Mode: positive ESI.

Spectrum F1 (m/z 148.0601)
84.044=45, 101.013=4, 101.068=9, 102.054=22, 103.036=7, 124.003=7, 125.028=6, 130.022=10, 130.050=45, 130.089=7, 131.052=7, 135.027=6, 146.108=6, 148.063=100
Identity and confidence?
Neutral losses: H2O to 130.050, CH2O2 to 102.054, CH2O2 + H2O to 84.044. Low-mass fragments fit 130.050 C5H8NO3+, 102.054 C4H8NO2+, 84.044 C4H6NO+. Possible markers: 84.044 (glutamate or glutamine fragment). Formula: undetermined. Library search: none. Observed at 17 s.

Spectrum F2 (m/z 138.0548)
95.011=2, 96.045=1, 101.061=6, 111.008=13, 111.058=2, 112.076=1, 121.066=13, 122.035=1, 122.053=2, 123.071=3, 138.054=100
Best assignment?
Tentative composition C7H8NO2+. Observed at 18 s.

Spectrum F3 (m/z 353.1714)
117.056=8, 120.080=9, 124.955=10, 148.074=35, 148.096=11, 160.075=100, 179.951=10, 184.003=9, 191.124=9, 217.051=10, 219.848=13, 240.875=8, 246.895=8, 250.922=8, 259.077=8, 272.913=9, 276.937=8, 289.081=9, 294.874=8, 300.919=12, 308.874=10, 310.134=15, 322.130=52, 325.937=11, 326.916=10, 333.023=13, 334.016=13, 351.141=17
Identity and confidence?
Tentatively CNCCc1c[nH]c2ccc(OC3OC(CO)C(O)C(O)C3O)cc12 or a related isomer (C17H24N2O6, [M+H]+). A better scan would help confirm this. Estimated probability 0.51. Observed at 57 s.
Candidates for C17H24N2O6 [M+H]+, with the chance of each: 0.51 CNCCc1c[nH]c2ccc(OC3OC(CO)C(O)C(O)C3O)cc12; 0.49 none of these
Assigned peaks: 117.056 C5H9O3+; 120.080 C8H10N+; 148.096 C6H14NO3+; 160.075 C10H10NO+ loss of C7H15NO5; 322.130 C16H20NO6+ loss of CH5N

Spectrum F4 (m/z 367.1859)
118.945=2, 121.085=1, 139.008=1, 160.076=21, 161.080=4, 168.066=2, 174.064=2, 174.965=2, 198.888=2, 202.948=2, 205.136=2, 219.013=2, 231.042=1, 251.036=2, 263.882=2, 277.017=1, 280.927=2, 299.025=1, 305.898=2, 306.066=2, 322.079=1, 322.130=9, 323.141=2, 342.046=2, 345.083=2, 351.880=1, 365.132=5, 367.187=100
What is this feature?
Neutral losses: C2H7N to 322.130. Low-mass fragments fit 121.085 C5H13O3+. Formula: undetermined. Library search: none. Observed at 67 s.

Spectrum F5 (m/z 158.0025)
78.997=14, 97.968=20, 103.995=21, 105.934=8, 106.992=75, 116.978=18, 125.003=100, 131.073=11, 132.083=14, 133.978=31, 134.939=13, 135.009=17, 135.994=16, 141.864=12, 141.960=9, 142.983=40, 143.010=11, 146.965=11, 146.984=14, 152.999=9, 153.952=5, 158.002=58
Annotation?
Reads as inorganic or metal-containing ion. A better scan would help confirm this. Estimated probability 0.76. Observed at 67 s.

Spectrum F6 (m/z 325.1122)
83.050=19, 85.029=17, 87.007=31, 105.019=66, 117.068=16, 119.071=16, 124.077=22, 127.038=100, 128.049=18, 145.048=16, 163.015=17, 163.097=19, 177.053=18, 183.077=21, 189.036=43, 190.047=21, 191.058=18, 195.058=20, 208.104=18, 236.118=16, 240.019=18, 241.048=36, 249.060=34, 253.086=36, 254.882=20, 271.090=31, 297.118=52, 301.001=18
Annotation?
Ion C12H21O10+, likely [M+H]+ of C12H20O10; structure open. Some main peaks are unassigned, so the spectrum may be mixed. Observed at 74 s.

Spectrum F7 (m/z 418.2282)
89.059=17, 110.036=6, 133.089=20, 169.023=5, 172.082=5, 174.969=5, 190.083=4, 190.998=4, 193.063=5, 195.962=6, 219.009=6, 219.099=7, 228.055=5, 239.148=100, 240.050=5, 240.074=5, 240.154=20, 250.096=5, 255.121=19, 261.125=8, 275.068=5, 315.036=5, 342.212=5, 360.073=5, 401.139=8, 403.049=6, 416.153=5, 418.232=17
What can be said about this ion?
Low-mass fragments fit 169.023 C6H5N2O4+, 89.059 C4H9O2+. Possible markers: 89.059 (polyethylene glycol unit). Formula: undetermined. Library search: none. Observed at 84 s.

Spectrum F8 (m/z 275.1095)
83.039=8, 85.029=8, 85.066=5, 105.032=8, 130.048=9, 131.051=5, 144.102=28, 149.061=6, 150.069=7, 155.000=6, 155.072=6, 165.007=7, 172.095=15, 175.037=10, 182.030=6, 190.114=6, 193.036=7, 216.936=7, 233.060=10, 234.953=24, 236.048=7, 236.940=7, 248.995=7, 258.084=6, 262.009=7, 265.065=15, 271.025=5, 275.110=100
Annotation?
Neutral losses: NH3 to 258.084. Low-mass fragments fit 85.066 C5H9O+, 85.029 C4H5O2+. Formula: undetermined. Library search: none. Observed at 86 s.

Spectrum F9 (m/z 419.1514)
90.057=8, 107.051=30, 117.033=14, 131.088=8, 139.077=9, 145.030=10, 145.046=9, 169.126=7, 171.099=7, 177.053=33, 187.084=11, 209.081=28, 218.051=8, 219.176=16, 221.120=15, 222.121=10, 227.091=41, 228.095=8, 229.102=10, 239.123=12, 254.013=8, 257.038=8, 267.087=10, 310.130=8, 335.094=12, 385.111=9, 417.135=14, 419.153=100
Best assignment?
Formula: undetermined. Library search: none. Observed at 91 s.

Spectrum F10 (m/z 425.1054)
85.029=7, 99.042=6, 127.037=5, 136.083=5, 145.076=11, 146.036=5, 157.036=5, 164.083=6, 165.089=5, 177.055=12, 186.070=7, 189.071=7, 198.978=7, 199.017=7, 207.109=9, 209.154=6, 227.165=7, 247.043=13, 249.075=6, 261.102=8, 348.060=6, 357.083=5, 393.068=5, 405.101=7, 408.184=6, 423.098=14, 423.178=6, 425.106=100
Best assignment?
Tentative composition C17H22NaO11+. This ion alone may not settle the call. Observed at 93 s.

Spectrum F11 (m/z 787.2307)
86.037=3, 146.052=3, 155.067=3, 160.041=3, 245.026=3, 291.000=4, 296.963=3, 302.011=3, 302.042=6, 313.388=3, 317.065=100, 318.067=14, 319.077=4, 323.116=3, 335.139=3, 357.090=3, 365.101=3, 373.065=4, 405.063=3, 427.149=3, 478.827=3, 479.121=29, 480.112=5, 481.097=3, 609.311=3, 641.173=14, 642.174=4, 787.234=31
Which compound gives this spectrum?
Tentatively COc1cc(-c2oc3cc(OC4OC(COC5OC(C)C(O)C(O)C5O)C(O)C(O)C4O)cc(O)c3c(=O)c2OC2OC(CO)C(O)C(O)C2O)ccc1O or a related isomer (C34H42O21, [M+H]+). Estimated probability 0.51. Observed at 115 s.
Candidates for C34H42O21 [M+H]+, with the chance of each: 0.06 COc1ccc(-c2oc3cc(OC4OC(CO)C(O)C(O)C4O)cc(O)c3c(=O)c2OC2OC(COC3OC(C)C(O)C(O)C3O)C(O)C(O)C2O)cc1O; 0.05 COc1cc(-c2oc3cc(OC4OC(CO)C(O)C(O)C4O)cc(O)c3c(=O)c2OC2OC(COC3OC(C)C(O)C(O)C3O)C(O)C(O)C2O)ccc1O; 0.05 COc1cc(-c2oc3cc(OC4OC(COC5OC(C)C(O)C(O)C5O)C(O)C(O)C4O)cc(O)c3c(=O)c2OC2OC(CO)C(O)C(O)C2O)ccc1O; 0.84 none of these
Assigned peaks: 291.000 C9H7O11+; 317.065 C16H13O7+; 641.173 C28H33O17+ loss of C6H10O4; 787.234 C34H43O21+ precursor

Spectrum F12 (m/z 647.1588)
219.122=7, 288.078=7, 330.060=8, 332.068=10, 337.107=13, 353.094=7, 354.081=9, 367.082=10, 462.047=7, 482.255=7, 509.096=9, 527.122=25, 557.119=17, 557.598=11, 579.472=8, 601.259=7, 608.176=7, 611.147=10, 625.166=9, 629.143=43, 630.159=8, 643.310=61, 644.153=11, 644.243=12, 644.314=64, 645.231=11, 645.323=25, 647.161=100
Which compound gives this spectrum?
Tentative composition C28H32NaO16+. Observed at 117 s.

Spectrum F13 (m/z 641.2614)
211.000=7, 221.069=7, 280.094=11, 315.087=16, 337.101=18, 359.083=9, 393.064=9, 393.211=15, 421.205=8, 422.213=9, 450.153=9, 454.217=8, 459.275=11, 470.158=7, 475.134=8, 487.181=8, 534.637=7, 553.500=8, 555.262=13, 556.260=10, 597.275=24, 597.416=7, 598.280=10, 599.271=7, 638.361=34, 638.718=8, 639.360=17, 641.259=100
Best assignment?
Neutral losses: C3H2O3 to 555.262. Formula: undetermined. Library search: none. Observed at 119 s.

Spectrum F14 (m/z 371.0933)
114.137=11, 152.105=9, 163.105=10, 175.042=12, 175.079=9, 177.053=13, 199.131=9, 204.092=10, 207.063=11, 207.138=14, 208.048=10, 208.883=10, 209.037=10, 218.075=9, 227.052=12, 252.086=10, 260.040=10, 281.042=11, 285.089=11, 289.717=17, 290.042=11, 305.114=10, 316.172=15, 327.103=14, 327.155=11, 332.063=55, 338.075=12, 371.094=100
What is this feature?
Tentative composition C14H20NaO10+. A better scan would help confirm this. Observed at 119 s.

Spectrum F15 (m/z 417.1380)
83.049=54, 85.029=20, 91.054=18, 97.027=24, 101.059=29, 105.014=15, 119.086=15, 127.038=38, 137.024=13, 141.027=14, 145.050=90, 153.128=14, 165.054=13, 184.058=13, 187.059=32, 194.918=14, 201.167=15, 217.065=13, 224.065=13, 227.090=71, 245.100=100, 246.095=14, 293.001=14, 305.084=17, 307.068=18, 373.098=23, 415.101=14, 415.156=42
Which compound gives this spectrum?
Low-mass fragments fit 153.128 C10H17O+, 119.086 C9H11+, 85.029 C4H5O2+. Formula: undetermined. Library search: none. Observed at 121 s.

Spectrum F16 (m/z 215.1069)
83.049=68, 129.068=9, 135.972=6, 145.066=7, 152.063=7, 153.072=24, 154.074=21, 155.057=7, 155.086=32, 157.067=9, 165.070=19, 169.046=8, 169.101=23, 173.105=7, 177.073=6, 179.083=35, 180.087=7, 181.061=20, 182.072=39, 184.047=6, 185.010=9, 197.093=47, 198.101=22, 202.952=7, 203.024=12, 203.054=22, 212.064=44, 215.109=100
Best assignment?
The ion is C14H15O2+. A better scan would help confirm this. Observed at 165 s.

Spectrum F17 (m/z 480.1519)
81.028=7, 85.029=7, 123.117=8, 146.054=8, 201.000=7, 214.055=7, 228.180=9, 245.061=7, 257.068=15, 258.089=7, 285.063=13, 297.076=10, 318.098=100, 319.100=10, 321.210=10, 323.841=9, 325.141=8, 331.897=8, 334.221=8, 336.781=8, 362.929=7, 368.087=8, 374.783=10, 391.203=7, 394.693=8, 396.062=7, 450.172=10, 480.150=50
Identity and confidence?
Ion C22H26NO11+, likely [M+H]+ of C22H25NO11; structure open. A better scan would help confirm this. Estimated probability 0.90. Observed at 197 s.
Assigned peaks: 85.029 C4H5O2+; 123.117 C9H15+; 214.055 C5H12NO8+; 245.061 C17H9O2+; 258.089 C18H12NO+; 297.076 C17H13O5+ loss of C5H13NO6; 318.098 C16H16NO6+ loss of C6H10O5; 325.141 C20H21O4+ loss of C2H5NO7; 480.150 C22H26NO11+ precursor

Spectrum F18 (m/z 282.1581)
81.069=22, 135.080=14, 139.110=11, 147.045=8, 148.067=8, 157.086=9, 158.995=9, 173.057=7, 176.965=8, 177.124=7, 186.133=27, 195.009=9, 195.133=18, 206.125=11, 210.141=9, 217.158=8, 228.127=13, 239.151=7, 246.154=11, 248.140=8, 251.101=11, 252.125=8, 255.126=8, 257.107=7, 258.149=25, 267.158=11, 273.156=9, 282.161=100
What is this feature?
Neutral losses: HNCO to 239.151, 3 H2O to 228.127. Formula: undetermined. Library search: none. Observed at 197 s.

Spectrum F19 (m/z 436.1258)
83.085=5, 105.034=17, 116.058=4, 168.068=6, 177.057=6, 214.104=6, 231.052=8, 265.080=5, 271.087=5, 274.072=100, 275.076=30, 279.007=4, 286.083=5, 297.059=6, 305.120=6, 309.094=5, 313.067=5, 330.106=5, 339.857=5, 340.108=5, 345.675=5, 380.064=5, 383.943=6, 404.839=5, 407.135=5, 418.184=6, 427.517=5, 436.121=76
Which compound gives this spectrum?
The ion is C20H22NO10+. A better scan would help confirm this. Estimated probability 0.93. Observed at 210 s.
Assigned peaks: 83.085 C6H11+; 105.034 C7H5O+; 274.072 C14H12NO5+ loss of C6H10O5; 297.059 C13H13O8+ loss of C7H9NO2; 309.094 C15H17O7+ loss of C5H5NO3; 380.064 C16H14NO10+ loss of C4H8; 436.121 C20H22NO10+ precursor

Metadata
Organism: Citrus sinensis
Instrument: maXis 4G
Preparation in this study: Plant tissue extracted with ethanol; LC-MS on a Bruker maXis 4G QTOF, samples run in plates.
Sample metadata: hlb disease rating: 3.5; strain: Parson Brown; material: Leaf; genotype: rootstock: Sour Orange; health: Sick
Title: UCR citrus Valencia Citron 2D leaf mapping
